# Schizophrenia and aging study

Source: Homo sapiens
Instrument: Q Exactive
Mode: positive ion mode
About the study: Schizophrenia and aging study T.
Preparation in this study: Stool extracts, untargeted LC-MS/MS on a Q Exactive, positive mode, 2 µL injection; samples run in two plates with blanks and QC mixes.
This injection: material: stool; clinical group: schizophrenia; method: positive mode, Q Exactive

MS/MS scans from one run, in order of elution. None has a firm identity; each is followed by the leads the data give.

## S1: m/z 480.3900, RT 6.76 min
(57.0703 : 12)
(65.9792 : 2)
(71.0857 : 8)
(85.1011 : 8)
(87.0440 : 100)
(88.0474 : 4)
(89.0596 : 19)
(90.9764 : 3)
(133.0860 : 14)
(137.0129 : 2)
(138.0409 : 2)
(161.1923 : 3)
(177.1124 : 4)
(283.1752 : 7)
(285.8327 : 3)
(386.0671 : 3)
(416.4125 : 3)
[M+NH4]+ of C25H50O7; a weak lead is CCCCCCCCCCCCCOCCOCCOCCOCCOCCOC(C)=O or something close to it.
Structure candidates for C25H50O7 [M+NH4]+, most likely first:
CCCCCCCCCCCCCOCCOCCOCCOCCOCCOC(C)=O: 67%
something else: 33%

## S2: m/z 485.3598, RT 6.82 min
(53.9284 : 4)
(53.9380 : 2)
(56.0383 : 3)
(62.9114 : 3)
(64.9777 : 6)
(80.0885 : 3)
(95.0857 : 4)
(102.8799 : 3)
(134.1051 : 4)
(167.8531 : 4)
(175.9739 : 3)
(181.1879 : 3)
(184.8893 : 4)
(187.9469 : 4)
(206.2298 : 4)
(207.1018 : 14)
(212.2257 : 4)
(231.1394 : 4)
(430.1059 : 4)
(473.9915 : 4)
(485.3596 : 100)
Ion formula C29H50NaO4+; adduct and structure open. This ion alone may not settle the call.

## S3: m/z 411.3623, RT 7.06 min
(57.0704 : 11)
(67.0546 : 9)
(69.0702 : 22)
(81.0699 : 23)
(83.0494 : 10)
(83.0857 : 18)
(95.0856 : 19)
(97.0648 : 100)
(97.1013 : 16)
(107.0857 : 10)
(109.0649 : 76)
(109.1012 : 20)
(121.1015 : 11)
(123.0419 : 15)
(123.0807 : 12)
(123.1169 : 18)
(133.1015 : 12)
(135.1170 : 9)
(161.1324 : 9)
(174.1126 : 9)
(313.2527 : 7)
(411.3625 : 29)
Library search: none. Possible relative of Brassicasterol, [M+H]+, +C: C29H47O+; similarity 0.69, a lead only. Ranked ion formulas (unconfirmed): C29H47O+ (score 0.71, explains 88%). If C29H47O+: peaks explained: 109.0649 C7H9O+, 97.0648 C6H9O+, 81.0699 C6H9+, 69.0702 C5H9+.

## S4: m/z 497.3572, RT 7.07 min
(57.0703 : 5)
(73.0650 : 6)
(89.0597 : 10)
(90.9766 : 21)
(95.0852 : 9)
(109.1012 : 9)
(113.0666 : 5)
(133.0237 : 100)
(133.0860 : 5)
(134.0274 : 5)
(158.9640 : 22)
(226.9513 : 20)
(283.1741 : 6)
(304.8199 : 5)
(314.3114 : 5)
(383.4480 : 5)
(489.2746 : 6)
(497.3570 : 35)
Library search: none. No confident formula. Low-mass fragments fit 109.1012 C8H13+, 95.0852 C7H11+, 89.0597 C4H9O2+.

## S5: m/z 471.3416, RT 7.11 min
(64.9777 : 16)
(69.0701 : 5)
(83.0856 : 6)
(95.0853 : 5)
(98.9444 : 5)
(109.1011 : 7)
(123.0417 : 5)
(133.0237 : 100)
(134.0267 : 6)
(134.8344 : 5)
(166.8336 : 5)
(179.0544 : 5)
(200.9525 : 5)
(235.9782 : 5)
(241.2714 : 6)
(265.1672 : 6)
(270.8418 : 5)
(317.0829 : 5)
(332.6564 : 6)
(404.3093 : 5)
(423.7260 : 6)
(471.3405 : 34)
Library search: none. No confident formula. Low-mass fragments fit 109.1011 C8H13+, 95.0853 C7H11+, 83.0856 C6H11+.

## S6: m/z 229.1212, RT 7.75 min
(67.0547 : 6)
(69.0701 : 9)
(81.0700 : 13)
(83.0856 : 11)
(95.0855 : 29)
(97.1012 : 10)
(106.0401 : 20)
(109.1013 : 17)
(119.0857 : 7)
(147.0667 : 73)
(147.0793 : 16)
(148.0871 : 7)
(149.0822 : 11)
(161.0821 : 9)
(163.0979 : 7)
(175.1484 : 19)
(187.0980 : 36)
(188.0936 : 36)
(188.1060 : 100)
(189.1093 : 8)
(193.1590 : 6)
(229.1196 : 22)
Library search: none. No confident formula. Low-mass fragments fit 147.0667 C7H7N4+, 106.0401 C5H4N3+, 95.0855 C7H11+.

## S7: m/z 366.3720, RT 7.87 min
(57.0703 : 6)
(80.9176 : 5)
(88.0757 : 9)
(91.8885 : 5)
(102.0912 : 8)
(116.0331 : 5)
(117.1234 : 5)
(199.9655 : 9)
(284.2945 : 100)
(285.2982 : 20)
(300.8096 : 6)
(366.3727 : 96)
Likely formula C24H47NO ([M+H]+, ion C24H48NO+). A better scan would help confirm this.
Structure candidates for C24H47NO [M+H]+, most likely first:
N-cyclohexyloctadecanamide, CCCCCCCCCCCCCCCCCC(=O)NC1CCCCC1: 43%
something else: 57%

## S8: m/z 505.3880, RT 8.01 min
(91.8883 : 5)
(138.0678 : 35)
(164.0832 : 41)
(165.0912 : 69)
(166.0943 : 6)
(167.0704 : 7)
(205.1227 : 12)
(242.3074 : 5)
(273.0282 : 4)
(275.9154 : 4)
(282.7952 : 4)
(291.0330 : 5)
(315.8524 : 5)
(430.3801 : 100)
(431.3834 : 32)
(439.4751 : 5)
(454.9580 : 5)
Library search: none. Ranked ion formulas (unconfirmed): C31H53O5+ (score 0.63, explains 57%). If right, neutral C31H52O5, [M+H]+. If C31H53O5+: peaks explained: 205.1227 C13H17O2+, 165.0912 C10H13O2+.
